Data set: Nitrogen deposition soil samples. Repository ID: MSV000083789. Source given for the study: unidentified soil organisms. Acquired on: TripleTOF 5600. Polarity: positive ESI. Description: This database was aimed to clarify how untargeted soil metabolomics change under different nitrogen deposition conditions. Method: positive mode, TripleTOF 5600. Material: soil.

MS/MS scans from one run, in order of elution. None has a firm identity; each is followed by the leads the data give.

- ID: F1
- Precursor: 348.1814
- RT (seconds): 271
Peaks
    91.0576, 0.11
    98.9858, 0.07
    105.0689, 0.14
    107.0490, 1.00 "C7H7O+"
    107.0913, 0.05
    133.0645, 0.41 "C9H9O+"
    163.0750, 0.66 "C10H11O2+"
    173.1328, 0.12 "C13H17+"
    181.0843, 0.43
$$$$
Likely formula C19H22O5 ([M+NH4]+, ion C19H26NO5+). Class: Benzene and substituted derivatives. Estimated probability 0.89.
Ranked candidates for C19H22O5 [M+NH4]+: 0.59 OCC(O)COc1ccc(Cc2ccc(OCC3CO3)cc2)cc1; 0.41 other

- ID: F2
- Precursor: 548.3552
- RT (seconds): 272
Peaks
    251.1481, 0.11
    251.1660, 0.09 "C15H23O3+"
    312.2320, 0.12 "C21H30NO+"
    332.2080, 0.26 "C17H26N5O2+"
    433.2254, 0.09
    449.2973, 0.09 "C23H39N5O4+•"
    453.2969, 0.09 "C25H37N6O2+ loss of C2H9NO3"
    513.2858, 0.10
    520.3514, 0.30
    548.3523, 1.00 "C27H46N7O5+ (precursor)"
$$$$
Likely formula C27H45N7O5 ([M+H]+, ion C27H46N7O5+). A better scan would help confirm this. Estimated probability 0.73.

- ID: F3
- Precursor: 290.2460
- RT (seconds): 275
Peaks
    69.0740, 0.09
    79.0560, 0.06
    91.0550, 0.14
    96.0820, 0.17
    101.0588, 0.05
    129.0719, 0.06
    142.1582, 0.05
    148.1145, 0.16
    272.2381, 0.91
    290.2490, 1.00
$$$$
Formula candidates: C19H32NO+ 0.86. The first would be C19H31NO as [M+H]+. Under C19H32NO+: fragments: 272.2381 C19H30N+, 142.1582 C9H20N+, 96.0820 C6H10N+, 91.0550 C7H7+. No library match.

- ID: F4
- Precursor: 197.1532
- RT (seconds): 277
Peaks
    55.0560, 0.37
    67.0556, 1.00
    77.0402, 0.35
    79.0553, 0.56 "C6H7+"
    81.0701, 0.97 "C6H9+"
    91.0550, 0.42 "C7H7+"
    93.0693, 0.41 "C7H9+"
    95.0852, 0.86 "C7H11+"
    105.0704, 0.47 "C8H9+ loss of C4H12O2"
    119.0918, 0.43
$$$$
The ion is C12H21O2+. Estimated probability 0.99.

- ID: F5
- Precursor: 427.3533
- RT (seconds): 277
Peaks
    81.0700, 0.12 "C6H9+"
    95.0853, 0.22 "C7H11+"
    97.1069, 0.09
    109.1004, 0.11 "C8H13+"
    119.0824, 0.11 "C4H11N2O2+"
    133.1022, 0.08 "C10H13+"
    161.1343, 0.32
    179.1416, 0.27
    197.1526, 0.25 "C12H21O2+"
    214.1799, 1.00 "C12H24NO2+"
$$$$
Tentative composition C24H47N2O4+. Estimated probability 0.65.

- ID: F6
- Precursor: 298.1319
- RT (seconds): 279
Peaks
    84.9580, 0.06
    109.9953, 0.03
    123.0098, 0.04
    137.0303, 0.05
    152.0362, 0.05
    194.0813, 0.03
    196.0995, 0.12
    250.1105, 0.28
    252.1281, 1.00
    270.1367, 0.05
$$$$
Precursor loses CH2O2 to 252.1281. Formula candidates: C14H21ClN3O2+ 0.62; C11H24NO6S+ 0.24; C13H21N3O3P+ 0.12. The first would be C14H20ClN3O2 as [M+H]+. Under C14H21ClN3O2+: main product ions: 270.1367 C13H21ClN3O+, 252.1281 C13H19ClN3+, 250.1105 C13H17ClN3+. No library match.

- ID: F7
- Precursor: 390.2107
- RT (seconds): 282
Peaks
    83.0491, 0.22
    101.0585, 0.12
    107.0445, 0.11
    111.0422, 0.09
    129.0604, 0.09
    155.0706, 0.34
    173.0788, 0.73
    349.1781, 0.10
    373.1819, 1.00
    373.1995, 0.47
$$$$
The ion is C18H32NO8+. A better scan would help confirm this.

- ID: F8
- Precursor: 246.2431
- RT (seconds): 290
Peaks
    41.0426, 0.02
    43.0583, 0.03
    57.0719, 0.04
    70.0664, 0.08
    88.0768, 0.12
    102.0921, 0.04
    106.0851, 0.05
    202.2201, 0.03
    228.2331, 0.11 "C14H30NO+ loss of H2O"
    246.2420, 1.00 "C14H32NO2+ (precursor)"
$$$$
The ion is C14H32NO2+. A better scan would help confirm this. Estimated probability 0.98.

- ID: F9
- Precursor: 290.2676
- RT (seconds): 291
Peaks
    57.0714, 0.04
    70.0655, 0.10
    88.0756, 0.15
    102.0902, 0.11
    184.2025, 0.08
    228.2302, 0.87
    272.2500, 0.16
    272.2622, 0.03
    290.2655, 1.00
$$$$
Fragments with one fitting formula: 88.0756 C4H10NO+, 70.0655 C4H8N+. No confident formula. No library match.

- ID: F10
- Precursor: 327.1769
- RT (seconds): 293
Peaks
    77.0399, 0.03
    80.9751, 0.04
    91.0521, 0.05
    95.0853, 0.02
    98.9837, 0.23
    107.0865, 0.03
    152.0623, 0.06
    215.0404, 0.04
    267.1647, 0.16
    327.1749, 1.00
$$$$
Fragments with one fitting formula: 107.0865 C8H11+, 95.0853 C7H11+. No confident formula. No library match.

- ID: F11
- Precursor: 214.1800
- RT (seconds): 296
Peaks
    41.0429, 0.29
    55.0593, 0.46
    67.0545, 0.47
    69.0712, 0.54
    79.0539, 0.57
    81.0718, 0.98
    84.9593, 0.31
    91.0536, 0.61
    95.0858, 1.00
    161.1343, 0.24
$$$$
The ion is C12H24NO2+. A better scan would help confirm this.

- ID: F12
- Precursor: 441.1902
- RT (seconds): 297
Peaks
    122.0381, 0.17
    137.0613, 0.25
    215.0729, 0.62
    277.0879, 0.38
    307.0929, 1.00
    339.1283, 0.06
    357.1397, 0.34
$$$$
The ion is C25H29O7+. A better scan would help confirm this. Some main peaks are unassigned, so the spectrum may be mixed.

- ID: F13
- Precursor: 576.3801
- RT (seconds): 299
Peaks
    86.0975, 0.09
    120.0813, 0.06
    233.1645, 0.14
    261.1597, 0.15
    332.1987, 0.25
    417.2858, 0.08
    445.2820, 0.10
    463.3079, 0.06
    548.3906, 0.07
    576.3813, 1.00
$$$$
Fragments with one fitting formula: 120.0813 C8H10N+, 86.0975 C5H12N+. Possible markers: 120.0813 (phenylalanine immonium), 86.0975 (leucine or isoleucine immonium). No confident formula. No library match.

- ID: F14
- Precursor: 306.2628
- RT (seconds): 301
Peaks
    74.0592, 0.05 "C3H8NO+"
    86.0608, 0.04 "C4H8NO+"
    88.0755, 0.29 "C4H10NO+"
    132.1012, 0.06 "C6H14NO2+"
    166.1066, 0.03 "C6H16NO4+"
    214.2162, 0.43 "C13H28NO+ loss of C3H8O3"
    214.2315, 0.09
    258.2323, 0.09
    258.2477, 0.09
    306.2634, 1.00 "C16H36NO4+ (precursor)"
$$$$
Tentative composition C16H36NO4+. Estimated probability 0.89.
Ranked candidates for C16H35NO4 [M+H]+: 0.09 3-[decyl(2,3-dihydroxypropyl)amino]propane-1,2-diol, CCCCCCCCCCN(CC(O)CO)CC(O)CO; 0.06 CCCCCCCCCC[N+]([O-])(CCO)CCOCCO (in silico); 0.85 other

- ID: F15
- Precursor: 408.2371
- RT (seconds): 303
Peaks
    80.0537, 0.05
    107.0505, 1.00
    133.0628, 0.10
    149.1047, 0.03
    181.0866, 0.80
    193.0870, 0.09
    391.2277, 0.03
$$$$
The ion is C22H34NO6+. A better scan would help confirm this.

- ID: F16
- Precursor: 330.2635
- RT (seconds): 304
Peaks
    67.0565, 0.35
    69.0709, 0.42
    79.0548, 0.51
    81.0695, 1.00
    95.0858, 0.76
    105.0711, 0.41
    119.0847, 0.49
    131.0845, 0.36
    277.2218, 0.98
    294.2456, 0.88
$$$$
The ion is C18H36NO4+.

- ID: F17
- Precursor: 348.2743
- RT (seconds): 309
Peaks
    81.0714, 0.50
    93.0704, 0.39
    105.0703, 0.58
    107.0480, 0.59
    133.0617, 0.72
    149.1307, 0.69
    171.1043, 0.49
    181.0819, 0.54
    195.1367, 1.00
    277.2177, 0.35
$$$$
Tentative composition C18H38NO5+. A better scan would help confirm this. Some main peaks are unassigned, so the spectrum may be mixed.

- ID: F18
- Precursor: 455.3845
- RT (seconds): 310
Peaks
    79.0555, 0.08
    83.0860, 0.08 "C6H11+"
    95.0856, 0.07 "C7H11+"
    109.0998, 0.13
    147.1219, 0.13
    175.1461, 0.14
    193.1610, 0.32
    211.1689, 0.22 "C13H23O2+"
    228.1967, 1.00 "C13H26NO2+"
    353.1339, 0.08
$$$$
Tentative composition C26H51N2O4+. The call may need more than this one scan. Estimated probability 0.57.

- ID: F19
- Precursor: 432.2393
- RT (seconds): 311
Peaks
    46.0676, 0.22
    105.0709, 1.00 "C8H9+"
    111.0451, 0.10 "C6H7O2+"
    121.0634, 0.43
    266.1376, 0.10 "C14H20NO4+"
    267.1182, 0.10
    333.1807, 0.15
    369.1956, 0.32 "C22H27NO4+•"
    387.1740, 0.38
    432.2416, 0.23 "C24H34NO6+ (precursor)"
$$$$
Tentative composition C24H34NO6+. A better scan would help confirm this. Estimated probability 0.84.

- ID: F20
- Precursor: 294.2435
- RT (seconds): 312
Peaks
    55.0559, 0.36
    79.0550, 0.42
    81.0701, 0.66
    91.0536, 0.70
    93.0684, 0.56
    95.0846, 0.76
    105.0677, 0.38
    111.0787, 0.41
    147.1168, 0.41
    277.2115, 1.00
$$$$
Fragments with one fitting formula: 147.1168 C11H15+, 81.0701 C6H9+, 79.0550 C6H7+. No confident formula. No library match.

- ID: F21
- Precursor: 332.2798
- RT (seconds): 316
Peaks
    67.0569, 0.36
    81.0708, 1.00 "C6H9+"
    93.0693, 0.34 "C7H9+"
    95.0871, 0.40
    105.0698, 0.39 "C8H9+"
    109.1016, 0.40 "C8H13+"
    147.1165, 0.39 "C11H15+"
    243.2080, 0.30
    279.2335, 0.69 "C18H31O2+ loss of 2 H2O + NH3"
    296.2556, 0.66
$$$$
Tentative composition C18H38NO4+. Estimated probability 0.85.

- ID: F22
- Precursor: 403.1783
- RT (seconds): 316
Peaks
    69.0375, 0.03
    91.0535, 0.09 "C7H7+"
    105.0692, 0.03
    107.0912, 0.06
    119.0487, 1.00 "C8H7O+"
    265.1055, 0.09
    283.1187, 0.21 "C14H19O6+"
    337.1761, 0.10
$$$$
Likely formula C22H26O7 ([M+H]+, ion C22H27O7+). Class: Benzene and substituted derivatives. Estimated probability 0.89.

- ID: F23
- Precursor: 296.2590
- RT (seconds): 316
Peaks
    57.0713, 0.52
    67.0553, 0.95 "C5H7+"
    69.0706, 0.44 "C5H9+"
    81.0712, 1.00
    93.0705, 0.79 "C7H9+"
    95.0867, 0.93 "C7H11+"
    107.0851, 0.68 "C8H11+"
    109.1048, 0.46
    123.1177, 0.59 "C9H15+"
    279.2317, 0.84 "C18H31O2+ loss of NH3"
$$$$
The ion is C18H34NO2+. Estimated probability 0.98.

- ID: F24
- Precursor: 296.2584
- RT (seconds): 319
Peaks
    57.0714, 0.26
    67.0555, 0.45
    69.0712, 0.25
    81.0713, 0.48
    93.0696, 0.37 "C7H9+"
    95.0852, 0.60 "C7H11+"
    107.0857, 0.25 "C8H11+"
    109.1027, 0.32
    261.2198, 0.32
    279.2335, 1.00 "C18H31O2+ loss of NH3"
$$$$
The ion is C18H34NO2+. A better scan would help confirm this. Estimated probability 0.98.

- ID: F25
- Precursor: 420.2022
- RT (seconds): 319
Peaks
    69.0351, 0.03
    80.0480, 0.03
    91.0553, 0.13 "C7H7+"
    93.0727, 0.10
    111.0435, 0.03
    119.0490, 1.00 "C8H7O+"
    129.0526, 0.06
    265.1060, 0.16 "C14H17O5+"
    283.1173, 0.64 "C14H19O6+"
$$$$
Likely formula C22H26O7 ([M+NH4]+, ion C22H30NO7+). Estimated probability 0.90.

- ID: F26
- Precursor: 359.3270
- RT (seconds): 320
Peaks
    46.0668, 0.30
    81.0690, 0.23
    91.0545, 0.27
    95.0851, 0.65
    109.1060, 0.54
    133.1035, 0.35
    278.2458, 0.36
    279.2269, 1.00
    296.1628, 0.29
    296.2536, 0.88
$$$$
Fragments with one fitting formula: 95.0851 C7H11+, 91.0545 C7H7+. Possible markers: 91.0545 (benzyl or tropylium). No confident formula. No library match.

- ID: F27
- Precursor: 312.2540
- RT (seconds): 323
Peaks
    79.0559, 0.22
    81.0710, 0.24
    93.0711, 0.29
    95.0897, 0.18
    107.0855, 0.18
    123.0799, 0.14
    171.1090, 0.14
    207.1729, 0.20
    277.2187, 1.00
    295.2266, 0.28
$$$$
The ion is C18H34NO3+.

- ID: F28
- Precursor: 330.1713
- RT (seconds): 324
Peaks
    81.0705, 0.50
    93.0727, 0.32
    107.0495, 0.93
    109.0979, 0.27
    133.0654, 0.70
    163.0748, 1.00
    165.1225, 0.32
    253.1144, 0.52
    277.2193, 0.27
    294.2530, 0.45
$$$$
The ion is C19H24NO4+. A better scan would help confirm this. Some main peaks are unassigned, so the spectrum may be mixed.

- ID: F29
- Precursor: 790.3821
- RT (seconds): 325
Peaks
    105.0700, 0.27 "C8H9+"
    121.0647, 0.07 "C8H9O+"
    147.0644, 0.03
    267.1224, 0.11 "C14H19O5+"
    281.1023, 0.03
    369.1685, 0.03
    387.1791, 1.00 "C22H27O6+"
    404.2061, 0.27 "C22H30NO6+"
$$$$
Likely formula C22H26O6 ([2M+NH4]+, ion C44H56NO12+). Another ion of the same compound would help confirm this. Estimated probability 0.83.

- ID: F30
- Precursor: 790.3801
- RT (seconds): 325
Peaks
    105.0704, 0.29 "C8H9+"
    121.0650, 0.12 "C8H9O+"
    147.0658, 0.04 "C6H11O4+"
    267.1235, 0.15 "C14H19O5+"
    281.1020, 0.05 "C14H17O6+"
    369.1694, 0.04
    387.1798, 1.00 "C22H27O6+"
    404.2060, 0.27 "C22H30NO6+"
$$$$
Likely formula C22H26O6 ([2M+NH4]+, ion C44H56NO12+). Another ion of the same compound would help confirm this. Estimated probability 0.85.

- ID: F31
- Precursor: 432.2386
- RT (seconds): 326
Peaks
    46.0674, 0.12
    93.0715, 0.07
    105.0698, 1.00 "C8H9+"
    119.0478, 0.05
    121.0657, 0.28 "C8H9O+"
    129.0550, 0.06 "C6H9O3+"
    147.0660, 0.05 "C6H11O4+"
    267.1228, 0.10 "C14H19O5+"
    387.1813, 0.30 "C22H27O6+ loss of C2H7N"
    432.2375, 0.20 "C24H34NO6+ (precursor)"
$$$$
Tentative composition C24H34NO6+. Estimated probability 0.85.

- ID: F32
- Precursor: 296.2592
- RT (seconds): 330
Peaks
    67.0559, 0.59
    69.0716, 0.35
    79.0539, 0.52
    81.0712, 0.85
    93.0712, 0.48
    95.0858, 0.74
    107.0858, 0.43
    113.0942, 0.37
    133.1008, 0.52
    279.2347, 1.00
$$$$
The ion is C18H34NO2+. A better scan would help confirm this.

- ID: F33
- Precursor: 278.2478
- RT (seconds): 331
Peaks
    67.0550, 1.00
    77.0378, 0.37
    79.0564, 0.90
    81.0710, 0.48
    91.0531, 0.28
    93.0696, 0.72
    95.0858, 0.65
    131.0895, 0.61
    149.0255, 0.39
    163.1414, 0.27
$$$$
The ion is C18H32NO+.

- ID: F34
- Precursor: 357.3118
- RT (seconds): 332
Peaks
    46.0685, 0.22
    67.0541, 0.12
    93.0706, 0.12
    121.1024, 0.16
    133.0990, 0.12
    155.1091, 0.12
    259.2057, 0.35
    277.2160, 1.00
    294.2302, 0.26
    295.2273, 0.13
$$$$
Tentative composition C20H41N2O3+. The call may need more than this one scan. Some main peaks are unassigned, so the spectrum may be mixed.
